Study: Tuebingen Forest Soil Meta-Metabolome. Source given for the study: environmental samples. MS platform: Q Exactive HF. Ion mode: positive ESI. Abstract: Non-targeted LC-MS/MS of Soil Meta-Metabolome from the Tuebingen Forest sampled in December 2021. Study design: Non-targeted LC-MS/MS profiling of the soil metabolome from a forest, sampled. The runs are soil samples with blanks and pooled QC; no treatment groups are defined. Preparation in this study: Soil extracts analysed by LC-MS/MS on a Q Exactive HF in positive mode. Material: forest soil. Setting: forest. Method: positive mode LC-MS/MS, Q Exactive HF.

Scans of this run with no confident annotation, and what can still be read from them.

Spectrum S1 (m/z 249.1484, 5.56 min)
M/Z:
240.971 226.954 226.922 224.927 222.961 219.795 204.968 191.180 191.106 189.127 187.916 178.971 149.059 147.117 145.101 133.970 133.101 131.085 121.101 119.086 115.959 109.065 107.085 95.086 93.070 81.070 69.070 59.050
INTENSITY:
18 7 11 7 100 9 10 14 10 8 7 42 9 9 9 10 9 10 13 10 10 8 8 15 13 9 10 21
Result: Likely formula C15H20O3 ([M+H]+, ion C15H21O3+). Much of the strong signal is not assigned to this ion.

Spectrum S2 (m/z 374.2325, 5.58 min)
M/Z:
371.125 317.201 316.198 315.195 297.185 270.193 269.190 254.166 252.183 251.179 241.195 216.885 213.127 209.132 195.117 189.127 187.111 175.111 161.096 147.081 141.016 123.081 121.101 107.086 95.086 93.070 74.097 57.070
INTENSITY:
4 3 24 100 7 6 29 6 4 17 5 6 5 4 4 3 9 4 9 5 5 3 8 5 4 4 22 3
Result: Best ion formula, uncertain: C22H32NO4+.

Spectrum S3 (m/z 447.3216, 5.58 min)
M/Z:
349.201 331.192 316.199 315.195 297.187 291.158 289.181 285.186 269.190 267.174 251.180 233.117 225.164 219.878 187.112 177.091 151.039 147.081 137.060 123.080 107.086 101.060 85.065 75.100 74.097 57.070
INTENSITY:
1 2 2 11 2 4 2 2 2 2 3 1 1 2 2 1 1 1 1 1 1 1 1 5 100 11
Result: Small ions: 74.097 C4H12N+. Formula candidates: C26H43N2O4+, score 0.42.

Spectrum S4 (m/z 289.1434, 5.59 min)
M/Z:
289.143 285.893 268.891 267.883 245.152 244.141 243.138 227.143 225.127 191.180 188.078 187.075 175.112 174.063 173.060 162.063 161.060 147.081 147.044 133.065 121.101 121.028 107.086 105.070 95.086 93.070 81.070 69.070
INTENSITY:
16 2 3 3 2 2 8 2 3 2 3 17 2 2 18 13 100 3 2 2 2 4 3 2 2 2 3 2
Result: Tentatively CC1(C(=O)O)CCCC2(C)c3ccc(O)cc3C(=O)CC12 (C17H20O4, [M+H]+).
Possible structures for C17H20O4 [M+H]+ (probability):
- CC1(C(=O)O)CCCC2(C)c3ccc(O)cc3C(=O)CC12 (0.64)
- CC1(C(=O)O)CCCC2(C)c3cc(O)ccc3C(=O)CC12 (in silico) (0.03)
- none of these (0.33)
Peak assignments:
- 289.143 C17H21O4+ (precursor)
- 243.138 C16H19O2+ loss of CH2O2
- 187.075 C12H11O2+
- 173.060 C11H9O2+
- 161.060 C10H9O2+

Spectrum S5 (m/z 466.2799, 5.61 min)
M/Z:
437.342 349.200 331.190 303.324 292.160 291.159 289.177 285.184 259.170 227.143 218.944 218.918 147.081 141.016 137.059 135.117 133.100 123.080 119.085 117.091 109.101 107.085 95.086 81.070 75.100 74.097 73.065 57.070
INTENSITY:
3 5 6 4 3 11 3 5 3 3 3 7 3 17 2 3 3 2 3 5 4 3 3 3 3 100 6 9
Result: Best ion formula, uncertain: C25H40NO7+. This ion alone may not settle the call.
Peak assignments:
- 291.159 C17H23O4+
- 117.091 C6H13O2+
- 109.101 C8H13+
- 73.065 C4H9O+
- 57.070 C4H9+

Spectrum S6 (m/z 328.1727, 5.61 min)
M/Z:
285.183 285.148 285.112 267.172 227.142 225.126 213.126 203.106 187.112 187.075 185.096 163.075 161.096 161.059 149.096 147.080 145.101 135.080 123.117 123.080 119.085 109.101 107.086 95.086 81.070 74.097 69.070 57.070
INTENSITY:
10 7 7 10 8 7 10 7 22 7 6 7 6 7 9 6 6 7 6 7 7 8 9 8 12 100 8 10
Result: Formula candidates: C20H26NOS+, score 0.61. The first would be C20H25NOS as [M+H]+. If C20H26NOS+: peaks explained: 187.112 C13H15O+, 185.096 C13H13O+, 161.096 C11H13O+, 149.096 C10H13O+, 147.080 C10H11O+, 145.101 C11H13+, 135.080 C9H11O+, 123.117 C9H15+, 123.080 C8H11O+, 119.085 C9H11+, 109.101 C8H13+, 107.086 C8H11+, 95.086 C7H11+, 81.070 C6H9+, 74.097 C4H12N+, 69.070 C5H9+, 57.070 C4H9+.

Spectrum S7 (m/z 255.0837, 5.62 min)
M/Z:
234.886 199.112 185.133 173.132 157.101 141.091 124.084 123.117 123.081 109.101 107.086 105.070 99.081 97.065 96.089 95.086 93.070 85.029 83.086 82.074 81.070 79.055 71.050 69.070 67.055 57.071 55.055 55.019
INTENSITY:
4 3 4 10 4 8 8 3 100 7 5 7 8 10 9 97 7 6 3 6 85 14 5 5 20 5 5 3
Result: Small ions: 141.091 C8H13O2+, 123.081 C8H11O+, 105.070 C8H9+, 99.081 C6H11O+, 97.065 C6H9O+, 95.086 C7H11+, 93.070 C7H9+, 85.029 C4H5O2+, 81.070 C6H9+, 79.055 C6H7+, 71.050 C4H7O+, 69.070 C5H9+. Formula candidates: C16H15OS+, score 0.43; C10H16NaO6+, score 0.21.

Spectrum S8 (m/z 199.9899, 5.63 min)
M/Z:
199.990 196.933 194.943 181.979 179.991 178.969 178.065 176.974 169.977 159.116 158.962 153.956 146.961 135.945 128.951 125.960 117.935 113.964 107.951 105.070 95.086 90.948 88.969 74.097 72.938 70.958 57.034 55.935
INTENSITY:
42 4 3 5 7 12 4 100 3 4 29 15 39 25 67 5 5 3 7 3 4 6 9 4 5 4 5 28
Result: Likely inorganic or metal-containing ion.

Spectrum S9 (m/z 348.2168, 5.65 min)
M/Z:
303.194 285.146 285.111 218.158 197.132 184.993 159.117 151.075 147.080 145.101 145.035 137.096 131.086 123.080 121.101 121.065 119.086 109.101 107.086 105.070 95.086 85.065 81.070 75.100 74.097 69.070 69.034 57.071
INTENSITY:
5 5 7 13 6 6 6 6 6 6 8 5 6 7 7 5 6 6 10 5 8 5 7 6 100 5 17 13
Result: Best ion formula, uncertain: C20H30NO4+.
Peak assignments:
- 197.132 C15H17+
- 159.117 C12H15+
- 151.075 C9H11O2+
- 147.080 C10H11O+
- 145.101 C11H13+
- 137.096 C9H13O+
- 131.086 C10H11+
- 123.080 C8H11O+
- 121.065 C8H9O+
- 119.086 C9H11+
- 109.101 C8H13+
- 107.086 C8H11+
- 105.070 C8H9+
- 95.086 C7H11+
- 85.065 C5H9O+
- 81.070 C6H9+
- 69.070 C5H9+
- 69.034 C4H5O+
- 57.071 C4H9+

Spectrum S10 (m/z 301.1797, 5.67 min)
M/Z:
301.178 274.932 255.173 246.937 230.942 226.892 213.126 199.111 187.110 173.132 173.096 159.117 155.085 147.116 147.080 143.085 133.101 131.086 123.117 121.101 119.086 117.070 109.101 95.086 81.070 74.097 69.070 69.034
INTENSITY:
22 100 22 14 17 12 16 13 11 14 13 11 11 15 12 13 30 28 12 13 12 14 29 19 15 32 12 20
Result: The ion is C19H25O3+.
Peak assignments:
- 301.178 C19H25O3+ (precursor)
- 173.132 C13H17+
- 173.096 C12H13O+
- 159.117 C12H15+
- 155.085 C12H11+
- 147.116 C11H15+
- 147.080 C10H11O+
- 143.085 C11H11+
- 131.086 C10H11+
- 123.117 C9H15+
- 119.086 C9H11+
- 117.070 C9H9+
- 109.101 C8H13+
- 95.086 C7H11+
- 81.070 C6H9+
- 69.070 C5H9+
- 69.034 C4H5O+

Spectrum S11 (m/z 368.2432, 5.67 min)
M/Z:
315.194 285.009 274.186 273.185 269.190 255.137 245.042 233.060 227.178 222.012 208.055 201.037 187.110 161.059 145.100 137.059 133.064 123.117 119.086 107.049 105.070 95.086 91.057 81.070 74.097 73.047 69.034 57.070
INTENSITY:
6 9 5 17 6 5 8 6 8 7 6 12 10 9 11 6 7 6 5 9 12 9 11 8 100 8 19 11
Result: Best ion formula, uncertain: C20H34NO5+.
Peak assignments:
- 273.185 C18H25O2+ loss of C2H9NO3
- 269.190 C19H25O+ loss of CH9NO4
- 161.059 C10H9O2+
- 145.100 C11H13+
- 133.064 C9H9O+
- 123.117 C9H15+
- 119.086 C9H11+
- 107.049 C7H7O+
- 105.070 C8H9+
- 95.086 C7H11+
- 81.070 C6H9+
- 69.034 C4H5O+
- 57.070 C4H9+

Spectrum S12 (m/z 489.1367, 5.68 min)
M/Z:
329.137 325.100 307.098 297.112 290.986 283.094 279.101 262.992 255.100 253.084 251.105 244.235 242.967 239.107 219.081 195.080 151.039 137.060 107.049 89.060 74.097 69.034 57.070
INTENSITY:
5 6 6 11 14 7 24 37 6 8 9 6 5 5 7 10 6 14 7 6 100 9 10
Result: Small ions: 107.049 C7H7O+, 89.060 C4H9O2+, 74.097 C4H12N+, 69.034 C4H5O+, 57.070 C4H9+.

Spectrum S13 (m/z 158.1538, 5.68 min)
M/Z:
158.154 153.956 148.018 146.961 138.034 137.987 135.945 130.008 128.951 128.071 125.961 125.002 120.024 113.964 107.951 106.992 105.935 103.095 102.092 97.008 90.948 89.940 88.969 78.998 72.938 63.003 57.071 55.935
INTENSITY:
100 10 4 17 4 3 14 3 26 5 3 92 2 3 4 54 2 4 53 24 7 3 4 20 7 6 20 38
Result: Best ion formula, uncertain: C9H20NO+. Much of the strong signal is not assigned to this ion.

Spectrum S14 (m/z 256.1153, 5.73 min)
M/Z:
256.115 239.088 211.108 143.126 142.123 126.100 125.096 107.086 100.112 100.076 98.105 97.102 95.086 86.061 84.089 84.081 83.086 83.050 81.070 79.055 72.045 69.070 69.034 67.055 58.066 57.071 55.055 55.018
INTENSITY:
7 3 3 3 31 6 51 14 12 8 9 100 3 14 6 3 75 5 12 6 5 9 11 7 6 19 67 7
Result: Best ion formula, uncertain: C10H19NNaO5+. The call may need more than this one scan.
Peak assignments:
- 256.115 C10H19NNaO5+ (precursor)
- 142.123 C8H16NO+
- 125.096 C8H13O+
- 107.086 C8H11+
- 100.112 C6H14N+
- 100.076 C5H10NO+
- 97.102 C7H13+
- 86.061 C4H8NO+
- 83.086 C6H11+
- 83.050 C5H7O+
- 81.070 C6H9+
- 79.055 C6H7+
- 72.045 C3H6NO+
- 69.070 C5H9+
- 69.034 C4H5O+
- 67.055 C5H7+
- 58.066 C3H8N+
- 57.071 C4H9+
- 55.055 C4H7+
- 55.018 C3H3O+

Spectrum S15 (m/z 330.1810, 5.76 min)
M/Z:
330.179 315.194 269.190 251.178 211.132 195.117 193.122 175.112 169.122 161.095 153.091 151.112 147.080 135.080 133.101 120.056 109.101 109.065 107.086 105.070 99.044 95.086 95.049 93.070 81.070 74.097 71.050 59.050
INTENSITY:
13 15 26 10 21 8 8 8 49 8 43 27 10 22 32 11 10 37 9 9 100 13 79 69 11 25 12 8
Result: Formula candidates: C18H24N3O3+, score 0.67. The first would be C18H23N3O3 as [M+H]+. If C18H24N3O3+: main product ions: 195.117 C15H15+, 193.122 C12H17O2+, 175.112 C12H15O+, 169.122 C10H17O2+, 153.091 C9H13O2+, 151.112 C10H15O+, 147.080 C10H11O+, 135.080 C9H11O+, 120.056 C6H6N3+, 109.101 C8H13+, 109.065 C7H9O+, 107.086 C8H11+, 105.070 C8H9+, 99.044 C5H7O2+, 95.086 C7H11+, 95.049 C6H7O+, 93.070 C7H9+, 81.070 C6H9+, 74.097 C4H12N+, 71.050 C4H7O+, 59.050 C3H7O+.
